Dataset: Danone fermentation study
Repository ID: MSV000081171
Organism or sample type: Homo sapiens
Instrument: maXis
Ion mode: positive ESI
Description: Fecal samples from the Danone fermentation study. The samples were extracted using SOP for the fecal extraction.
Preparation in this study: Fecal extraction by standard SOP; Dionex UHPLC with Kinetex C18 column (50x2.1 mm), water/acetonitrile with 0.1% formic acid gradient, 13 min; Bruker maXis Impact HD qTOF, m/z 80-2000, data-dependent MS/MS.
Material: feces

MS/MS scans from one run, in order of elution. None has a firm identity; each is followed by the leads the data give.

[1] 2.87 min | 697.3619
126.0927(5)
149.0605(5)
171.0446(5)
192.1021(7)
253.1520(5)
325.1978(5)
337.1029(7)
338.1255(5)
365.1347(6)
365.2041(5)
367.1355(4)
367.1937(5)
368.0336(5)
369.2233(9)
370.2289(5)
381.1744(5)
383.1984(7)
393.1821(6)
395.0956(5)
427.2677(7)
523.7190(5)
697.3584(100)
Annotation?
Likely formula C30H58O16 ([M+Na]+, ion C30H58NaO16+). This ion alone may not settle the call. (p = 0.82).
Peak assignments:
- 149.0605 C9H9O2+
- 171.0446 C11H7O2+
- 325.1978 C16H30NaO5+
- 369.2233 C18H34NaO6+
- 370.2289 C27H30O+•
- 381.1744 C16H29O10+
- 427.2677 C21H40NaO7+
- 697.3584 precursor

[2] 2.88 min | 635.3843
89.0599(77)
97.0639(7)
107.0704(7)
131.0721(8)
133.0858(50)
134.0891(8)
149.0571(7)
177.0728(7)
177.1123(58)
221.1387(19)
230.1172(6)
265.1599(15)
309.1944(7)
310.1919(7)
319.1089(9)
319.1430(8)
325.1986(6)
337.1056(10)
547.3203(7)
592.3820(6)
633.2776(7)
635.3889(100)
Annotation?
Fragments with one fitting formula: 133.0858 C6H13O3+, 107.0704 C4H11O3+, 89.0599 C4H9O2+. Commonly read as 133.0858 (polyethylene glycol unit), 89.0599 (polyethylene glycol unit), though other structures fit. No formula scored well. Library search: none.

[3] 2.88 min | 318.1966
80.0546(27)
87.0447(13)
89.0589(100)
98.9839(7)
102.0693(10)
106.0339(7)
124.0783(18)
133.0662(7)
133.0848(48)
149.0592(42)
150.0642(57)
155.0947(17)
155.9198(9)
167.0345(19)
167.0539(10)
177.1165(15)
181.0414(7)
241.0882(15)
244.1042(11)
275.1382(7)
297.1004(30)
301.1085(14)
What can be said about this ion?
Fragments with one fitting formula: 89.0589 C4H9O2+. Commonly read as 89.0589 (polyethylene glycol unit), though other structures fit. No formula scored well. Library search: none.

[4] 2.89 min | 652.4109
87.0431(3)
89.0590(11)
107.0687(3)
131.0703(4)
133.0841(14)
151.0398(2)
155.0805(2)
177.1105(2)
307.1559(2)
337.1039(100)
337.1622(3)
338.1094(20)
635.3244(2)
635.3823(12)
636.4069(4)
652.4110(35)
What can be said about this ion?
Tentative composition C28H62NO15+. This scan alone may not settle the call.

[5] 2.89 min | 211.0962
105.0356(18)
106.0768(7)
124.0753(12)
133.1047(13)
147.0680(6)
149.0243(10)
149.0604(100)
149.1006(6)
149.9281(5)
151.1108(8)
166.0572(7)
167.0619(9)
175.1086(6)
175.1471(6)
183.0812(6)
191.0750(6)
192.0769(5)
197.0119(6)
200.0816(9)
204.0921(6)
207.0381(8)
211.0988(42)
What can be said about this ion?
Tentative composition C11H15O4+. (p = 0.58).
Structure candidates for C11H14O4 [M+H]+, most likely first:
- 43% 2-(2-Hydroxyethoxy)ethyl benzoate, O=C(OCCOCCO)c1ccccc1
- 57% not listed
Peak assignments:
- 149.0604 C9H9O2+ (loss of C2H6O2)

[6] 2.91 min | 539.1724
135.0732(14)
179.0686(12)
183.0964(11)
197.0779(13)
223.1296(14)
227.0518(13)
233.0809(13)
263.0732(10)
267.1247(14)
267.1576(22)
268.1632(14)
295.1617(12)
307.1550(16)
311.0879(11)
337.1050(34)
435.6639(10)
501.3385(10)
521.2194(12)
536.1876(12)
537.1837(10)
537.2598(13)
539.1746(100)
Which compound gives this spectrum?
Tentative composition C23H32NaO13+.

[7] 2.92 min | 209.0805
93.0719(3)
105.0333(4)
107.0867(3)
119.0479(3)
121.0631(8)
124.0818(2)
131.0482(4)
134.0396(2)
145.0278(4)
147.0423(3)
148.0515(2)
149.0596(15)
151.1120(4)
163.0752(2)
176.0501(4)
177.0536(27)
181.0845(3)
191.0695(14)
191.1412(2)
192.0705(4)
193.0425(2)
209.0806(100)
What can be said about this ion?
Likely formula C11H12O4 ([M+H]+, ion C11H13O4+). This scan alone may not settle the call. (p = 0.91).
Structure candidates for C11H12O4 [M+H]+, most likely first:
- 13% Sinapaldehyde, COc1cc(C=CC=O)cc(OC)c1O
- 87% not listed
Peak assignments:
- 105.0333 C7H5O+
- 131.0482 C9H7O+ (loss of C2H6O3)
- 145.0278 C9H5O2+ (loss of C2H8O2)
- 149.0596 C9H9O2+ (loss of C2H4O2)
- 163.0752 C10H11O2+ (loss of CH2O2)
- 177.0536 C10H9O3+ (loss of CH4O)
- 191.0695 C11H11O3+ (loss of H2O)
- 209.0806 precursor

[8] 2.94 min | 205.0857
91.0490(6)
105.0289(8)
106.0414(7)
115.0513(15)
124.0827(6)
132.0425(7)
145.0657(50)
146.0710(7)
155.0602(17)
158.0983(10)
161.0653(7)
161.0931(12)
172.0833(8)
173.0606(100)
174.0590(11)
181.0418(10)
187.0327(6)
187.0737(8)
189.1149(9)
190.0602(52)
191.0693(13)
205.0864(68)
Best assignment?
Ion formula C12H13O3+; adduct and structure open. This scan alone may not settle the call.
